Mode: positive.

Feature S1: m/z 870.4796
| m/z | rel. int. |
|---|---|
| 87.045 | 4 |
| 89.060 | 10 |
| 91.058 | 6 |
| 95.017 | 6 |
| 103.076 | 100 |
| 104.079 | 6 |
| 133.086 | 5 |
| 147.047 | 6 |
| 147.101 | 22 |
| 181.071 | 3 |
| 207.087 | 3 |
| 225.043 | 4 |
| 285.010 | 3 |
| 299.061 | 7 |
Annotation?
Tentative composition C44H72NO16+. (p = 0.53). Retention time: 9.1 min.
Peaks:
89.060: C4H9O2+
103.076: C5H11O2+
133.086: C6H13O3+
147.101: C7H15O3+
299.061: C9H15O11+

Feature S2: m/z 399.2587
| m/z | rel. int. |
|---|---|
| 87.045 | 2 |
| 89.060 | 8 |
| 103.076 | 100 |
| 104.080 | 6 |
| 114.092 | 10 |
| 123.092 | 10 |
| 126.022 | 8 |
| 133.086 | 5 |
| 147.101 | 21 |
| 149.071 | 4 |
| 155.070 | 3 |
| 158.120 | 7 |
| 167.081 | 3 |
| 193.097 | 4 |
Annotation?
Tentatively COCCOCCOCCOCCOCCOCCOCCOCCOC (C18H38O9, [M+H]+). (p = 0.57). Retention time: 2.8 min.
Chance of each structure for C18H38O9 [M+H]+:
COCCOCCOCCOCCOCCOCCOCCOCCOC (0.57)
other (0.43)
Peaks:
89.060: C4H9O2+
103.076: C5H11O2+
133.086: C6H13O3+
147.101: C7H15O3+

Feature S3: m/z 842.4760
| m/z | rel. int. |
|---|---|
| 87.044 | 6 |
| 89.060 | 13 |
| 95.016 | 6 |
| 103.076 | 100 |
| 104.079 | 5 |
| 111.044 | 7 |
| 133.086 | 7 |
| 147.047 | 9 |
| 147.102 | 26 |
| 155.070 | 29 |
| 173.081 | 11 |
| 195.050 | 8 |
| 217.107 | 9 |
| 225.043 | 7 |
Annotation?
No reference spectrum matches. Formula: undetermined. Low-mass fragments fit 89.060 C4H9O2+, 87.044 C4H7O2+. Retention time: 6.0 min.

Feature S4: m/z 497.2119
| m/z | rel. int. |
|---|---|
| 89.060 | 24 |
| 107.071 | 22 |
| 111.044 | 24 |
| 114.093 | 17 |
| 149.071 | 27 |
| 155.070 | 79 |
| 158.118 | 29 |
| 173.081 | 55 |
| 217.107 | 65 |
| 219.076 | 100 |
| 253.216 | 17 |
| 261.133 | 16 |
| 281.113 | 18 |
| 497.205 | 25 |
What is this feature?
Reads as magnesium adduct ion (MgC17H37N4O9S+). (p = 0.82). Retention time: 4.6 min.

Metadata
Sample origin: Homo sapiens
Mass spectrometer: Q Exactive
Study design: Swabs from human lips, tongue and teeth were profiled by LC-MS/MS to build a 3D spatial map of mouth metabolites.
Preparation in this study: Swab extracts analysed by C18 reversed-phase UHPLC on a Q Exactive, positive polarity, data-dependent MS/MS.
Method: C18 RP-UHPLC, Q Exactive, positive mode
Material: mouth swab
Dataset: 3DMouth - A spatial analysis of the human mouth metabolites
